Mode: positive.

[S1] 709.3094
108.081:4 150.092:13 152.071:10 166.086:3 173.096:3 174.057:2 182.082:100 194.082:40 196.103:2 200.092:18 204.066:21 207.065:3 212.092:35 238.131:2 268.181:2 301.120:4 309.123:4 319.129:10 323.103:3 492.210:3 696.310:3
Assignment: By mass alone: 152.071 C8H10NO2+, 150.092 C9H12NO+. Retention time: 207 s.

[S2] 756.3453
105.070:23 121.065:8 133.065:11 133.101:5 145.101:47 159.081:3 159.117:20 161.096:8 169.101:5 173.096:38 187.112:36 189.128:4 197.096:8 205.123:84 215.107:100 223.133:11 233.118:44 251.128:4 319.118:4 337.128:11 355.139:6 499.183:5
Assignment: Tentative composition C36H54NO16+. (p = 0.57). Retention time: 210 s.
Annotated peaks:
  105.070 = C8H9+
  121.065 = C8H9O+
  133.065 = C9H9O+
  133.101 = C10H13+
  145.101 = C11H13+
  159.117 = C12H15+
  161.096 = C11H13O+
  169.101 = C13H13+
  173.096 = C12H13O+
  187.112 = C13H15O+
  189.128 = C13H17O+
  197.096 = C14H13O+
  205.123 = C13H17O2+
  215.107 = C14H15O2+
  223.133 = C13H19O3+
  233.118 = C14H17O3+
  251.128 = C14H19O4+
  319.118 = C17H19O6+
  337.128 = C17H21O7+
  355.139 = C17H23O8+
  499.183 = C23H31O12+

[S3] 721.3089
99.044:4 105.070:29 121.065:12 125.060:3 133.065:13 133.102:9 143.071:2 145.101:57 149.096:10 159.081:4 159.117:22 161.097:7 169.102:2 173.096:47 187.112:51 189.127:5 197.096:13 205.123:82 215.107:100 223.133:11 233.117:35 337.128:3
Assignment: By mass alone: 159.117 C12H15+, 149.096 C10H13O+, 145.101 C11H13+, 133.102 C10H13+, 105.070 C8H9+. Formula candidates: C36H49O15+ 0.44. Retention time: 209 s.

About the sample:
Source: Cucumis melo (melon)
Acquired on: Q Exactive
Material: leaves
Time: 5 days
Treatment: Bacillus subtilis 3610 alone
Data set: bacterized leaves
MassIVE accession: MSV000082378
